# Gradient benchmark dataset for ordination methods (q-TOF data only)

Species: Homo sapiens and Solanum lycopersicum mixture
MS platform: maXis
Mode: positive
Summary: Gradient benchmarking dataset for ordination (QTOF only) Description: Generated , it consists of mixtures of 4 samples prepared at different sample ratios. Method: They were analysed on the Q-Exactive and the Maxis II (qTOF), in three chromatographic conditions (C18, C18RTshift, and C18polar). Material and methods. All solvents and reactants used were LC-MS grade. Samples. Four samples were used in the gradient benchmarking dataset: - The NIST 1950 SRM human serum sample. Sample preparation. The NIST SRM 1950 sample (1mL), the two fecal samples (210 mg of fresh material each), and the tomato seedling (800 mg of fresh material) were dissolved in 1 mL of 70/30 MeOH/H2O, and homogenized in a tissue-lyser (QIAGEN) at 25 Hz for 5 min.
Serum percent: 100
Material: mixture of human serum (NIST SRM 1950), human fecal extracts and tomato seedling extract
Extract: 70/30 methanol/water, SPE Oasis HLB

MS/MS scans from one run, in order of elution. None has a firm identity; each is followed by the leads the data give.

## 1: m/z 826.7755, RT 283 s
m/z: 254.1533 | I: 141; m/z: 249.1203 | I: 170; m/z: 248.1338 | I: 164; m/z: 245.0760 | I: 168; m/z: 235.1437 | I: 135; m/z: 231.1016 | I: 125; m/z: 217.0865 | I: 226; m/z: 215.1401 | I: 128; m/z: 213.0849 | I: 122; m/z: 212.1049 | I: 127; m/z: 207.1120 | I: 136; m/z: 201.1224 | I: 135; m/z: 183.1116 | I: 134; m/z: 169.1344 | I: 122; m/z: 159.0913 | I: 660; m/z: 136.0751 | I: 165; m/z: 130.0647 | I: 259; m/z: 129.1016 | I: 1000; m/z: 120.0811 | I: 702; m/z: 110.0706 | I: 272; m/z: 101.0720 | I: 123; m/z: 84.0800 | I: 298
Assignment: Low-mass fragments fit 159.0913 C10H11N2+, 136.0751 C8H10NO+, 130.0647 C9H8N+, 129.1016 C6H13N2O+, 120.0811 C8H10N+, 110.0706 C5H8N3+, 84.0800 C5H10N+. Possible markers: 159.0913 (tryptophan immonium), 136.0751 (tyrosine immonium), 130.0647 (indole methylene).

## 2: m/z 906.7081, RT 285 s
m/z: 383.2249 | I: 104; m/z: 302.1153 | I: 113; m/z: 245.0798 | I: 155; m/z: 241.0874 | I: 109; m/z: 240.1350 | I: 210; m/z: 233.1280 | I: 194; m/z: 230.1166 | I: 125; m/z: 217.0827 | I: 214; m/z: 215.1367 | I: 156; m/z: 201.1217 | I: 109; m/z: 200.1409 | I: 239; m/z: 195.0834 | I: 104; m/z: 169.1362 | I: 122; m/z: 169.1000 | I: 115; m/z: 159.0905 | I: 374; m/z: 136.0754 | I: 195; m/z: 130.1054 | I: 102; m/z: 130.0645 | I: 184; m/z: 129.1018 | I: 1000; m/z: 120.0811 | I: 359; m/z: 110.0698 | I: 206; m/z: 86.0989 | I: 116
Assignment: Low-mass fragments fit 169.1000 C13H13+, 159.0905 C10H11N2+, 136.0754 C8H10NO+, 130.0645 C9H8N+, 129.1018 C6H13N2O+. Possible markers: 159.0905 (tryptophan immonium), 136.0754 (tyrosine immonium), 130.0645 (indole methylene).

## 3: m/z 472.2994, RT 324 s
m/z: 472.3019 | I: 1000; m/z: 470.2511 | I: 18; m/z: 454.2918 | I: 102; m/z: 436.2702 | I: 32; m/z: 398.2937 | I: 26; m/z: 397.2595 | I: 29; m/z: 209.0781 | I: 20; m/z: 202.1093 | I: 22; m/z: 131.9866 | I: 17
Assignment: Tentatively Glycoursodeoxycholic acid, CC(CCC(=O)NCC(=O)O)C1CCC2C3C(O)CC4CC(O)CCC4(C)C3CCC12C or a related isomer (C26H43NO5, [M+Na]+).
